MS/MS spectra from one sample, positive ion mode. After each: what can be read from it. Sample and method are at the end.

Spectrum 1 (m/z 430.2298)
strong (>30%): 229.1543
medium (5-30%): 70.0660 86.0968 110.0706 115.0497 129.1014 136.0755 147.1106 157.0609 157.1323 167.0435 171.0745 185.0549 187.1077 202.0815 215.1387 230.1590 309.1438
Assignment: C18H32N5O7+; most likely C18H31N5O7 as [M+H]+. No structure assigned. Confidence 0.78. Observed at 149 s.
Annotated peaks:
309.1438 C15H21N2O5+
229.1543 C11H21N2O3+
215.1387 C10H19N2O3+
202.0815 C7H12N3O4+
187.1077 C8H15N2O3+
185.0549 C7H9N2O4+
157.0609 C6H9N2O3+
136.0755 C8H10NO+
129.1014 C6H13N2O+
115.0497 C4H7N2O2+
110.0706 C5H8N3+
86.0968 C5H12N+
70.0660 C4H8N+

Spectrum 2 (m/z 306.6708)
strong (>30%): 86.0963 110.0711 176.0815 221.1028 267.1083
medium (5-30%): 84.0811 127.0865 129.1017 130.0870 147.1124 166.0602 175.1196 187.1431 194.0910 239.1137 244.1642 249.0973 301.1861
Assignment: Low-mass fragments fit 86.0963 C5H12N+, 84.0811 C5H10N+. Possible markers: 86.0963 (leucine or isoleucine immonium), 84.0811 (lysine or pipecolate immonium). Observed at 159 s.

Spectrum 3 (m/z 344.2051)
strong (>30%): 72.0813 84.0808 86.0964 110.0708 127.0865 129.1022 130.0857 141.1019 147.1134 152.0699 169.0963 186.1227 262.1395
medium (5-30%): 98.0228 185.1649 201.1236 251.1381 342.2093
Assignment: Ion formula probably C17H30NO6+. This spectrum alone may not be enough to confirm it. Some main peaks are unassigned, so the spectrum may be mixed. Observed at 158 s.

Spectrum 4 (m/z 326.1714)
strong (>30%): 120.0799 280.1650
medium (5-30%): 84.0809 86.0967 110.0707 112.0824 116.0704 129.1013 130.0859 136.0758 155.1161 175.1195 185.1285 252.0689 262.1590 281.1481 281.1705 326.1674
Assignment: Ion formula probably C15H24N3O5+. Class: Carboxylic acids and derivatives. Confidence 0.66. Observed at 153 s.
Annotated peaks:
326.1674 C15H24N3O5+ (precursor)
281.1481 C14H21N2O4+
280.1650 C14H22N3O3+
185.1285 C9H17N2O2+
136.0758 C8H10NO+
130.0859 C6H12NO2+
129.1013 C6H13N2O+
120.0799 C8H10N+
116.0704 C5H10NO2+
110.0707 C5H8N3+
86.0967 C5H12N+
84.0809 C5H10N+

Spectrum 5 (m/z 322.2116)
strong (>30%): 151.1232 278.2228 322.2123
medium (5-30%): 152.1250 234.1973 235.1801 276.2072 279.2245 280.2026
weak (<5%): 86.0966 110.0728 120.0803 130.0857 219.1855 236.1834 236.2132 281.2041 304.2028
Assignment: Ion formula probably C17H28N3O3+. A better scan would help confirm this. Confidence 0.85. Observed at 155 s.
Annotated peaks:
322.2123 C17H28N3O3+ (precursor)
304.2028 C17H26N3O2+
278.2228 C16H28N3O+
276.2072 C16H26N3O+
235.1801 C14H23N2O+
219.1855 C14H23N2+
151.1232 C9H15N2+
130.0857 C6H12NO2+
120.0803 C8H10N+
86.0966 C5H12N+

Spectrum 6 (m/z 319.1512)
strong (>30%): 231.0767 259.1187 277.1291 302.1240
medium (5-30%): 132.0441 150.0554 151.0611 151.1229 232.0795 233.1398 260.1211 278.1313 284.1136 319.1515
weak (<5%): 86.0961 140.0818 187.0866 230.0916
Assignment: Ion formula probably C14H19N6O3+. A better scan would help confirm this. Confidence 0.75. Observed at 159 s.
Annotated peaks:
319.1515 C14H19N6O3+ (precursor)
302.1240 C14H16N5O3+
284.1136 C14H14N5O2+
277.1291 C13H17N4O3+
259.1187 C13H15N4O2+
233.1398 C12H17N4O+
231.0767 C12H11N2O3+
230.0916 C12H12N3O2+
187.0866 C11H11N2O+
151.1229 C9H15N2+
151.0611 C6H7N4O+
150.0554 C8H8NO2+
140.0818 C6H10N3O+
132.0441 C8H6NO+
86.0961 C5H12N+

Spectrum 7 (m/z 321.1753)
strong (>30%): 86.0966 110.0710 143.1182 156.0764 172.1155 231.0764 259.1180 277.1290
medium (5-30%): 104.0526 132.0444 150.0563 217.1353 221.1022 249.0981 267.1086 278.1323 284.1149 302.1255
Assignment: Low-mass fragments fit 143.1182 C7H15N2O+, 86.0966 C5H12N+. Possible markers: 86.0966 (leucine or isoleucine immonium). Observed at 161 s.

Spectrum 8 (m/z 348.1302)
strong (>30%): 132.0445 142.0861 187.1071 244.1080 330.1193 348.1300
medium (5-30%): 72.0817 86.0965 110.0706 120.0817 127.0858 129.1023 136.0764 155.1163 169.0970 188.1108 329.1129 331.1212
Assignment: Precursor loses H2O to 330.1193. Candidate ion formulas, none certain: C15H18N5O5+, score 0.71. The first would be C15H17N5O5 as [M+H]+. Under C15H18N5O5+: fragments: 330.1193 C15H16N5O4+, 244.1080 C13H14N3O2+, 169.0970 C8H13N2O2+, 142.0861 C7H12NO2+, 136.0764 C8H10NO+, 132.0445 C8H6NO+, 129.1023 C6H13N2O+, 127.0858 C6H11N2O+, 110.0706 C5H8N3+, 86.0965 C5H12N+, 72.0817 C4H10N+. Observed at 168 s.

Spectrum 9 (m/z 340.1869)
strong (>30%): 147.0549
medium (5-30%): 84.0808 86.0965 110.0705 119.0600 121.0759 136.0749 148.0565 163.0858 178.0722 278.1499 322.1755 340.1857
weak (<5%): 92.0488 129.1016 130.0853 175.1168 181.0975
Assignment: Ion formula probably C16H26N3O5+. A better scan would help confirm this. Confidence 0.74. Observed at 151 s.
Annotated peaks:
340.1857 C16H26N3O5+ (precursor)
322.1755 C16H24N3O4+
278.1499 C14H20N3O3+
181.0975 C9H13N2O2+
178.0722 C9H10N2O2+•
163.0858 C9H11N2O+
147.0549 C8H7N2O+
136.0749 C8H10NO+
130.0853 C6H12NO2+
129.1016 C6H13N2O+
121.0759 C7H9N2+
119.0600 C7H7N2+
110.0705 C5H8N3+
86.0965 C5H12N+
84.0808 C5H10N+

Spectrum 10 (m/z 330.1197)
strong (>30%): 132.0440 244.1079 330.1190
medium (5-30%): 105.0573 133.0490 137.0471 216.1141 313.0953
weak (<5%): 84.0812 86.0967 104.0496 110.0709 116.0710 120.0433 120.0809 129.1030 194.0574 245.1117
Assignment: Ion formula probably C15H16N5O4+. A better scan would help confirm this. Confidence 0.72. Observed at 167 s.
Annotated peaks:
330.1190 C15H16N5O4+ (precursor)
244.1079 C13H14N3O2+
137.0471 C7H7NO2+•
132.0440 C8H6NO+
120.0433 C7H6NO+
105.0573 C7H7N+•

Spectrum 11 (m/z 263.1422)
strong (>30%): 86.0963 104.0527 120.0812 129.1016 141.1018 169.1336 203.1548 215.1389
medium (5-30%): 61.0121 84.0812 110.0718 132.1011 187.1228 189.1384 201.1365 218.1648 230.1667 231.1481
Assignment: Tentatively Met-Leu, CSCCC(N)C(=O)NC(CC(C)C)C(=O)O or a related isomer (C11H22N2O3S, [M+H]+). A better scan would help confirm this. Confidence 0.56. Observed at 151 s.
Annotated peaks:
215.1389 C10H19N2O3+
169.1336 C9H17N2O+
141.1018 C7H13N2O+
132.1011 C6H14NO2+
129.1016 C6H13N2O+
120.0812 C8H10N+
104.0527 C4H10NS+
86.0963 C5H12N+
84.0812 C5H10N+
Candidates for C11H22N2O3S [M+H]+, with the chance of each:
methionylisoleucine, CCC(C)C(NC(=O)C(N)CCSC)C(=O)O (0.30)
Met-Leu, CSCCC(N)C(=O)NC(CC(C)C)C(=O)O (0.03)
something else (0.67)

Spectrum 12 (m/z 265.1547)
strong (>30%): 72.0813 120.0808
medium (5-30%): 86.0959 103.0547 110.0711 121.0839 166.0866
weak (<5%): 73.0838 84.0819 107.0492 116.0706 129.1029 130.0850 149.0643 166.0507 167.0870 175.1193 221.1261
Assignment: C14H21N2O3+; most likely C14H20N2O3 as [M+H]+. No structure assigned. Confidence 0.96. Observed at 156 s.
Annotated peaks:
166.0866 C9H12NO2+
120.0808 C8H10N+
103.0547 C8H7+
86.0959 C5H12N+
72.0813 C4H10N+
Candidates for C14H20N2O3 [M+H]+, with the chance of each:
Valylphenylalanine, CC(C)C(N)C(=O)NC(Cc1ccccc1)C(=O)O (0.10)
something else (0.90)

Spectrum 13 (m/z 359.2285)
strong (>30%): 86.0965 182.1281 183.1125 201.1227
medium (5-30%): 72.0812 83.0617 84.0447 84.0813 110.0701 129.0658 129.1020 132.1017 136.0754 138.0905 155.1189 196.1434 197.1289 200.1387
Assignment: Tentatively Gln-Val-Leu, CC(C)CC(NC(=O)C(NC(=O)C(N)CCC(N)=O)C(C)C)C(=O)O or a related isomer (C16H30N4O5, [M+H]+). Confidence 0.51. Observed at 159 s.
Annotated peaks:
201.1227 C9H17N2O3+
200.1387 C9H18N3O2+
197.1289 C10H17N2O2+
196.1434 C10H18N3O+
183.1125 C9H15N2O2+
182.1281 C9H16N3O+
138.0905 C8H12NO+
136.0754 C8H10NO+
132.1017 C6H14NO2+
129.1020 C6H13N2O+
129.0658 C5H9N2O2+
110.0701 C5H8N3+
86.0965 C5H12N+
84.0813 C5H10N+
84.0447 C4H6NO+
72.0812 C4H10N+
Candidates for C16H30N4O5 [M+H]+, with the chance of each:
Gln-Val-Leu, CC(C)CC(NC(=O)C(NC(=O)C(N)CCC(N)=O)C(C)C)C(=O)O (0.37)
Gln-Val-Ile, CCC(C)C(NC(=O)C(NC(=O)C(N)CCC(N)=O)C(C)C)C(=O)O (0.11)
something else (0.52)

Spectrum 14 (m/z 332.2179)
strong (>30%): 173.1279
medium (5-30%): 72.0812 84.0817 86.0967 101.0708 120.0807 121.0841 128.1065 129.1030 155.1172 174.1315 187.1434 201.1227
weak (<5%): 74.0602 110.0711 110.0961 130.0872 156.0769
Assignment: C15H30N3O5+; most likely C15H29N3O5 as [M+H]+. No structure assigned. Confidence 0.98. Observed at 164 s.
Annotated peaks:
201.1227 C9H17N2O3+
187.1434 C9H19N2O2+
173.1279 C8H17N2O2+
155.1172 C8H15N2O+
129.1030 C6H13N2O+
128.1065 C7H14NO+
120.0807 C8H10N+
110.0961 C7H12N+
110.0711 C5H8N3+
101.0708 C4H9N2O+
86.0967 C5H12N+
74.0602 C3H8NO+
72.0812 C4H10N+
Candidates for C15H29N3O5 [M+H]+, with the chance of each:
Thr-Val-Ile, CCC(C)C(NC(=O)C(NC(=O)C(N)C(C)O)C(C)C)C(=O)O (0.19)
Thr-Val-Leu, CC(C)CC(NC(=O)C(NC(=O)C(N)C(C)O)C(C)C)C(=O)O (0.17)
something else (0.64)

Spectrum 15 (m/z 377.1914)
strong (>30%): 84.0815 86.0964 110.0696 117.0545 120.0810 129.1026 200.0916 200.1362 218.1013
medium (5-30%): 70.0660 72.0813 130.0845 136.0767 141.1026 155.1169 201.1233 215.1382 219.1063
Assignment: C16H29N2O8+; most likely C16H28N2O8 as [M+H]+. No structure assigned. A better scan would help confirm this. Confidence 0.90. Observed at 166 s.
Annotated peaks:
218.1013 C9H16NO5+
215.1382 C10H19N2O3+
201.1233 C9H17N2O3+
200.0916 C9H14NO4+
155.1169 C8H15N2O+
141.1026 C7H13N2O+
129.1026 C6H13N2O+
120.0810 C8H10N+
117.0545 C5H9O3+
86.0964 C5H12N+
84.0815 C5H10N+
72.0813 C4H10N+
70.0660 C4H8N+

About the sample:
Organism or sample type: Mus musculus
Mass spectrometer: maXis
Study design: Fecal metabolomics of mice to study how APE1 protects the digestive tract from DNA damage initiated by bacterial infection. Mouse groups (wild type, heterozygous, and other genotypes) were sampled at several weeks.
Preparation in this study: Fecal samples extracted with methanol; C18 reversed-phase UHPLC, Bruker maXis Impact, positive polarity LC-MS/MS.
Material: feces
Extract: methanol
Method: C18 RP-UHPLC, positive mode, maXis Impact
Study: SEED Mouse Fecal
